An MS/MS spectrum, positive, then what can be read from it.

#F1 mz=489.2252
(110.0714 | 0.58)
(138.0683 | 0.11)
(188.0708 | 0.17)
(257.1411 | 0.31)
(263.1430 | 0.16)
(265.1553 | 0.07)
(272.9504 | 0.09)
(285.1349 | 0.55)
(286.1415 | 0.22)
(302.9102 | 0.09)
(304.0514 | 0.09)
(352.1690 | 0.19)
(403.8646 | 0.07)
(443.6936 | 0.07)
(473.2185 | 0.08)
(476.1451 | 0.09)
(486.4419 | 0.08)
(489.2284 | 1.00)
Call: Ion C26H29N6O4+, likely [M+H]+ of C26H28N6O4; structure open. Estimated probability 0.76. tR 3.1 min.
Chance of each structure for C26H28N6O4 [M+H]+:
  30% NC(Cc1cnc[nH]1)C(=O)NC(Cc1ccccc1)C(=O)NC(Cc1c[nH]c2ccccc12)C(=O)O
  28% NC(Cc1ccccc1)C(=O)NC(Cc1cnc[nH]1)C(=O)NC(Cc1c[nH]c2ccccc12)C(=O)O
  4% NC(Cc1c[nH]c2ccccc12)C(=O)NC(Cc1cnc[nH]1)C(=O)NC(Cc1ccccc1)C(=O)O
  3% NC(Cc1cnc[nH]1)C(=O)NC(Cc1c[nH]c2ccccc12)C(=O)NC(Cc1ccccc1)C(=O)O
  35% other
Peaks:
  m/z 489.2284 C26H29N6O4+ (precursor)
  m/z 286.1415 C10H18N6O4+•
  m/z 285.1349 C15H17N4O2+
  m/z 265.1553 C14H21N2O3+
  m/z 257.1411 C14H17N4O+
  m/z 188.0708 C11H10NO2+
  m/z 138.0683 C8H10O2+•
  m/z 110.0714 C5H8N3+

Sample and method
Species: Homo sapiens
MS platform: maXis 4G
Preparation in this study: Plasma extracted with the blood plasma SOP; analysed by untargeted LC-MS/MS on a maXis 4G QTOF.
Clinical group: healthy
Material: blood plasma
Dataset: Nobel twin study blood plasma
Tags: blood, serum, twins, NAFLD, Cirrhosis
